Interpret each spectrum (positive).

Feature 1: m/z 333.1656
120.047 : 0.04;
151.063 : 0.05;
230.090 : 0.08;
245.093 : 0.10 <C13H13N2O3+ (C2H8N4 lost)>;
257.109 : 0.07;
259.117 : 0.52 <C13H15N4O2+ (C2H6N2O lost)>;
260.120 : 0.15;
284.114 : 0.25 <C14H14N5O2+ (CH7NO lost)>;
285.113 : 0.09;
291.144 : 1.00 <C14H19N4O3+ (CH2N2 lost)>;
292.145 : 0.17;
302.124 : 0.33 <C14H16N5O3+ (CH5N lost)>;
303.126 : 0.06;
316.137 : 0.08;
333.165 : 0.41 <C15H21N6O3+ (precursor)>
Best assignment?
C15H21N6O3+; most likely C15H20N6O3 as [M+H]+. No structure assigned. RT 162 s.

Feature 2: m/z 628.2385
124.040 : 0.06 <C6H6NO2+>;
131.049 : 0.06 <C9H7O+>;
137.060 : 0.49 <C8H9O2+>;
163.075 : 0.28 <C10H11O2+>;
164.079 : 0.04;
175.075 : 1.00 <C11H11O2+>;
176.078 : 0.13;
201.090 : 0.04 <C13H13O2+>;
268.081 : 0.11 <C12H14NO6+>;
325.142 : 0.11 <C20H21O4+>
What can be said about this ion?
C32H38NO12+; most likely C32H37NO12 as [M+H]+. No structure assigned. RT 174 s.

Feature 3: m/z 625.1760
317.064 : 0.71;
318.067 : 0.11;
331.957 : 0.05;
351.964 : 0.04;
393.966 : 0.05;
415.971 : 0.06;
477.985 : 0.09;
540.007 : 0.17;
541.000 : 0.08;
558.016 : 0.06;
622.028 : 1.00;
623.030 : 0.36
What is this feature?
Ion formula C28H33O16+; adduct and structure open. Much of the strong signal is not assigned to this ion. RT 182 s.

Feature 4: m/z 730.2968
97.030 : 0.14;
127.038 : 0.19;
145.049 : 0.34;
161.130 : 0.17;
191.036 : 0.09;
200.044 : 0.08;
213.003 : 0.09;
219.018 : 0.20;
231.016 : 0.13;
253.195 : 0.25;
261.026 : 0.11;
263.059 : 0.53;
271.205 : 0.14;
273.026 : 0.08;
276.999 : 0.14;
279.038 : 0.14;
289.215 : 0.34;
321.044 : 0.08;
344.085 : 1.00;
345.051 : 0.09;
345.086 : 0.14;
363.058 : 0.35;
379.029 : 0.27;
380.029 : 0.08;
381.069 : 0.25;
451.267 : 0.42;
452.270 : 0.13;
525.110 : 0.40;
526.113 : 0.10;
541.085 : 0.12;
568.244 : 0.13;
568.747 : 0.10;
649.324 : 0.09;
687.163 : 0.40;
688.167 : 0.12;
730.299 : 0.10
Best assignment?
Losses from the precursor: C6H10O5 to 568.244. Ranked ion formulas (unconfirmed): C39H44N3O11+ (score 0.11, explains 90%). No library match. RT 185 s.

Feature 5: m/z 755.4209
97.030 : 0.12;
107.085 : 0.05 <C8H11+>;
109.067 : 0.05;
115.076 : 0.13 <C6H11O2+>;
127.039 : 0.11 <C6H7O3+>;
143.083 : 0.06;
145.049 : 0.18 <C6H9O4+>;
147.118 : 0.07 <C11H15+>;
149.133 : 0.10 <C11H17+>;
159.116 : 0.05 <C12H15+>;
161.132 : 0.25 <C12H17+>;
162.137 : 0.06;
163.060 : 0.05 <C6H11O5+>;
167.107 : 0.12 <C10H15O2+>;
173.133 : 0.04 <C13H17+>;
179.105 : 0.05 <C11H15O2+>;
187.150 : 0.04;
199.147 : 0.07 <C15H19+>;
253.194 : 0.74 <C19H25+>;
254.196 : 0.11;
271.205 : 0.78 <C19H27O+>;
272.206 : 0.15;
283.239 : 0.07;
289.214 : 1.00 <C19H29O2+>;
290.220 : 0.12;
301.252 : 0.07 <C21H33O+>;
415.322 : 0.06 <C27H43O3+>;
451.266 : 0.87 <C25H39O7+>;
452.270 : 0.22;
595.384 : 0.26 <C33H55O9+>;
596.386 : 0.09
Which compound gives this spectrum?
Best ion formula, uncertain: C39H63O14+. RT 187 s.

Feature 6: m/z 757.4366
97.031 : 0.08;
109.066 : 0.05 <C7H9O+>;
109.102 : 0.05 <C8H13+>;
115.075 : 0.10 <C6H11O2+>;
127.039 : 0.12 <C6H7O3+>;
143.084 : 0.06 <C11H11+>;
145.049 : 0.18 <C6H9O4+>;
145.100 : 0.05 <C11H13+>;
147.117 : 0.13 <C11H15+>;
149.095 : 0.05;
149.132 : 0.09 <C11H17+>;
157.102 : 0.11 <C12H13+>;
159.117 : 0.09 <C12H15+>;
161.097 : 0.05 <C11H13O+>;
161.133 : 0.35 <C12H17+>;
162.137 : 0.04;
163.059 : 0.09 <C6H11O5+>;
167.106 : 0.18 <C10H15O2+>;
179.106 : 0.06 <C11H15O2+>;
199.146 : 0.05;
213.166 : 0.05;
253.195 : 0.67 <C19H25+>;
254.195 : 0.17;
271.204 : 0.95 <C19H27O+>;
272.209 : 0.20;
283.240 : 0.10 <C21H31+>;
289.215 : 0.95 <C19H29O2+>;
290.218 : 0.16;
301.252 : 0.07 <C21H33O+>;
415.319 : 0.05 <C27H43O3+>;
451.268 : 1.00 <C25H39O7+>;
452.273 : 0.26;
453.271 : 0.05;
595.383 : 0.22 <C33H55O9+>;
596.386 : 0.11;
757.436 : 0.11 <C39H65O14+ (precursor)>
What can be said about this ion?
Tentatively CC1CCC2(OC1)OC1CC3C4CC(OC5OC(CO)C(OC6OC(CO)C(O)C(O)C6O)C(O)C5O)C5CC(O)CCC5(C)C4CCC3(C)C1C2C or a related isomer (C39H64O14, [M+H]+). RT 188 s.

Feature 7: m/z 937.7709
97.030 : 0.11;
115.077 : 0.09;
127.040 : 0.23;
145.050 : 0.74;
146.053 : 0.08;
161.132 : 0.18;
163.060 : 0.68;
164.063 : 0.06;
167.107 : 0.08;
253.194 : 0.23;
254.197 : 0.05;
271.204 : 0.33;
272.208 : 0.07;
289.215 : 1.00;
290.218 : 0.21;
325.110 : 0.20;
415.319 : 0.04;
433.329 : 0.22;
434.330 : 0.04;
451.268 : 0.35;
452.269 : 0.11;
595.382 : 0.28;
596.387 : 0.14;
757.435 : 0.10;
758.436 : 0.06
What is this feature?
Small ions: 161.132 C12H17+, 115.077 C6H11O2+, 97.030 C5H5O2+. No confident formula. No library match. RT 188 s.

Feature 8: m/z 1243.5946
97.029 : 0.06 <C5H5O2+>;
115.075 : 0.04 <C6H11O2+>;
127.039 : 0.13 <C6H7O3+>;
145.049 : 0.33 <C6H9O4+>;
161.131 : 0.08 <C12H17+>;
163.060 : 0.29 <C6H11O5+>;
167.107 : 0.05 <C10H15O2+>;
253.193 : 0.12 <C19H25+>;
271.203 : 0.25 <C19H27O+>;
272.208 : 0.07;
289.215 : 1.00 <C19H29O2+>;
290.219 : 0.18;
325.111 : 0.13 <C12H21O10+>;
326.114 : 0.04;
415.318 : 0.12 <C27H43O3+>;
433.329 : 0.24 <C27H45O4+>;
434.334 : 0.07;
451.267 : 0.15 <C25H39O7+>;
595.380 : 0.10
Which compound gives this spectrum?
Tentatively CC1CCC2(OC1)OC1CC3C4CCC5CC(OC6OC(CO)C(O)C(OC7OC(CO)C(OC8OC(CO)C(O)C(OC9OC(CO)C(O)C(O)C9O)C8OC8OC(CO)C(O)C(O)C8O)C(O)C7O)C6O)C(O)CC5(C)C4CCC3(C)C1C2C or a related isomer (C57H94O29, [M+H]+). RT 190 s.

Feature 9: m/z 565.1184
109.030 : 0.13 <C6H5O2+>;
127.039 : 0.05 <C6H7O3+>;
128.045 : 0.06;
159.028 : 0.07 <C6H7O5+>;
287.052 : 0.05 <C15H11O6+>;
317.065 : 1.00 <C16H13O7+>;
318.068 : 0.22
Which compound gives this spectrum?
Tentatively COc1c(-c2ccc(O)c(O)c2)oc2cc(OC3OC(COC(=O)CC(=O)O)C(O)C(O)C3O)cc(O)c2c1=O or a related isomer (C25H24O15, [M+H]+). RT 196 s.

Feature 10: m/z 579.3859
115.075 : 0.06 <C6H11O2+>;
161.132 : 0.23 <C12H17+>;
163.110 : 0.04;
167.106 : 0.04 <C10H15O2+>;
173.132 : 0.05 <C13H17+>;
255.208 : 0.26;
256.212 : 0.06;
273.220 : 1.00 <C19H29O+>;
274.222 : 0.28;
417.336 : 0.20 <C27H45O3+>;
418.337 : 0.05;
579.385 : 0.07 <C33H55O8+ (precursor)>
Identity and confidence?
Likely Timosaponin a1, CC1CCC2(OC1)OC1CC3C4CCC5CC(OC6OC(CO)C(O)C(O)C6O)CCC5(C)C4CCC3(C)C1C2C or a close isomer (C33H54O8, [M+H]+). RT 206 s.
Possible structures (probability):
Timosaponin a1, CC1CCC2(OC1)OC1CC3C4CCC5CC(OC6OC(CO)C(O)C(O)C6O)CCC5(C)C4CCC3(C)C1C2C as [M+H]+ (20%)
Asparagoside B, CC(CCC1(O)OC2CC3C4CCC5CC(O)CCC5(C)C4CCC3(C)C2C1C)COC1OC(CO)C(O)C(O)C1O as [M+H-H2O]+ (7%)
not listed (73%)

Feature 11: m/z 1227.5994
97.030 : 0.07 <C5H5O2+>;
99.046 : 0.04;
109.066 : 0.04;
127.040 : 0.24 <C6H7O3+>;
145.050 : 0.78 <C6H9O4+>;
145.102 : 0.07 <C11H13+>;
146.053 : 0.07;
147.117 : 0.07 <C11H15+>;
159.117 : 0.06 <C12H15+>;
161.132 : 0.17 <C12H17+>;
163.059 : 0.64 <C6H11O5+>;
164.062 : 0.07;
167.104 : 0.10;
215.177 : 0.05;
255.210 : 0.79 <C19H27+>;
256.213 : 0.16;
257.220 : 0.05;
273.220 : 1.00 <C19H29O+>;
274.223 : 0.23;
275.224 : 0.05;
285.254 : 0.05;
289.089 : 0.08 <C12H17O8+>;
321.043 : 0.06 <C11H13O11+>;
325.110 : 0.29;
399.321 : 0.06;
400.328 : 0.05;
415.320 : 0.05 <C27H43O3+>;
417.335 : 0.39 <C27H45O3+>;
418.339 : 0.15;
433.251 : 0.04 <C32H33O+>;
435.272 : 0.26 <C25H39O6+>;
436.276 : 0.11;
579.394 : 0.13;
580.394 : 0.08;
597.322 : 0.08;
741.445 : 0.07 <C39H65O13+>
What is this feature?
Tentatively CC(CCC1(O)OC2CC3C4CCC5CC(OC6OC(CO)C(OC7OC(CO)C(O)C(OC8OC(CO)C(O)C(O)C8O)C7OC7OC(CO)C(O)C(O)C7O)C(O)C6O)CCC5(C)C4CCC3(C)C2C1C)COC1OC(CO)C(O)C(O)C1O or a related isomer (C57H96O29, [M+H-H2O]+). RT 207 s.

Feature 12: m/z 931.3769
121.103 : 0.06;
185.043 : 0.06 <C6H10NaO5+>;
201.006 : 0.06;
245.059 : 0.07;
261.025 : 0.09 <C9H9O9+>;
279.036 : 0.13 <C9H11O10+>;
321.049 : 0.09;
329.086 : 0.07;
335.063 : 0.05 <C12H15O11+>;
347.093 : 0.06;
359.221 : 0.07;
363.087 : 0.08;
365.103 : 0.09;
389.107 : 0.18;
405.099 : 0.62;
406.104 : 0.16;
407.115 : 0.75;
408.118 : 0.14;
433.090 : 0.19;
449.090 : 0.43;
450.092 : 0.09;
451.105 : 1.00;
452.106 : 0.22;
453.109 : 0.05;
504.262 : 0.06;
521.269 : 0.08 <C26H42NaO9+>;
522.284 : 0.06;
725.324 : 0.13;
726.335 : 0.05;
769.323 : 0.20 <C35H54NaO17+>;
887.389 : 0.12 <C40H64NaO20+ (CO2 lost)>;
888.396 : 0.05;
931.377 : 0.44 <C41H64NaO22+ (precursor)>
Identity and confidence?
Best ion formula, uncertain: C41H64NaO22+. RT 216 s.

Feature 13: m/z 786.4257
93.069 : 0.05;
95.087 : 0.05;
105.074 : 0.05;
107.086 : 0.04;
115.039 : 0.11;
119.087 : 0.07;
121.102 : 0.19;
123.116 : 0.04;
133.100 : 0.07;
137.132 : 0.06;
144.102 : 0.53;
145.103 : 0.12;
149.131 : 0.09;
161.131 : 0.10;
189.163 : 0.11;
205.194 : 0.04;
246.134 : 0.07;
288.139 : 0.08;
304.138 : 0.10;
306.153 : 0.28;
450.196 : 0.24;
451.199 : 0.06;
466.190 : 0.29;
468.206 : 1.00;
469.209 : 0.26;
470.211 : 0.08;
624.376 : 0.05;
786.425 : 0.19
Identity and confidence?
Small ions: 121.102 C9H13+, 119.087 C9H11+, 95.087 C7H11+. No confident formula. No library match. RT 217 s.

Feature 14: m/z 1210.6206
107.086 : 0.05 <C8H11+>;
129.056 : 0.09;
144.102 : 0.18 <C7H14NO2+>;
145.106 : 0.05;
147.066 : 0.06 <C6H11O4+>;
246.131 : 0.05;
306.153 : 0.09 <C13H24NO7+>;
450.195 : 0.19 <C19H32NO11+>;
466.191 : 0.16 <C19H32NO12+>;
468.206 : 1.00 <C19H34NO12+>;
469.210 : 0.23;
470.211 : 0.08;
614.264 : 0.04;
1210.617 : 0.13 <C57H96NO26+ (precursor)>
What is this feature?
Best ion formula, uncertain: C57H96NO26+. RT 220 s.

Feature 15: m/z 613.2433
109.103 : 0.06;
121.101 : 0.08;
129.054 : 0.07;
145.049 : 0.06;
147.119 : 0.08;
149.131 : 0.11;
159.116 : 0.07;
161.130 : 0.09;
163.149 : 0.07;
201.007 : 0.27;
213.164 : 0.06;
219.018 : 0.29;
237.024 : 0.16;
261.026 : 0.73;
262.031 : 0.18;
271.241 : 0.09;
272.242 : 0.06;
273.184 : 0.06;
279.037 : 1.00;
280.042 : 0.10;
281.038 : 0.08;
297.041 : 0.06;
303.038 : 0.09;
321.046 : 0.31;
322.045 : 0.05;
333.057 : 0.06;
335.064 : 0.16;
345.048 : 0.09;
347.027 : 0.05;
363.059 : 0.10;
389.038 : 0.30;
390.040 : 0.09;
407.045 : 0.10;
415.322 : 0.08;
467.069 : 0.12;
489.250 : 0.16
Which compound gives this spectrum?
Small ions: 163.149 C12H19+, 121.101 C9H13+. No confident formula. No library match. RT 223 s.

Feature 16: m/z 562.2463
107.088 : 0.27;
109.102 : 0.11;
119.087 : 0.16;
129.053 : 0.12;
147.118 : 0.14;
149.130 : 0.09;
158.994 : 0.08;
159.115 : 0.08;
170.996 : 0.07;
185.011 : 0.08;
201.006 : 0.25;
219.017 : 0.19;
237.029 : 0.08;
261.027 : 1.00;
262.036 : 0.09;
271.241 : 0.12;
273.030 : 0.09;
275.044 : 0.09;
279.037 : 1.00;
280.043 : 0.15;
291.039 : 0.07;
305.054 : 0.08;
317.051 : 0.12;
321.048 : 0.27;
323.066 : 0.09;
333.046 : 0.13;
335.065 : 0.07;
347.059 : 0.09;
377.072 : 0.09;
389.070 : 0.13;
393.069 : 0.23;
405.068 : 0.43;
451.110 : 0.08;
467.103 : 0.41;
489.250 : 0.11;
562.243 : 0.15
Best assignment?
Small ions: 109.102 C8H13+. No confident formula. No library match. RT 230 s.

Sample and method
Organism or sample type: Capsicum annuum
Mass spectrometer: maXis
Preparation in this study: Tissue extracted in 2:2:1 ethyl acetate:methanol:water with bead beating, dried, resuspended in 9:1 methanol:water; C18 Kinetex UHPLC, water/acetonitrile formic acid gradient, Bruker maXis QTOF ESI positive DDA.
Material: fruit
Method: maXis QTOF, C18, positive mode
Title: 3D Nightshade MaXis
Tags: Plant, Metabolomics, Untargeted Metabolomics, Nightshade
Accession: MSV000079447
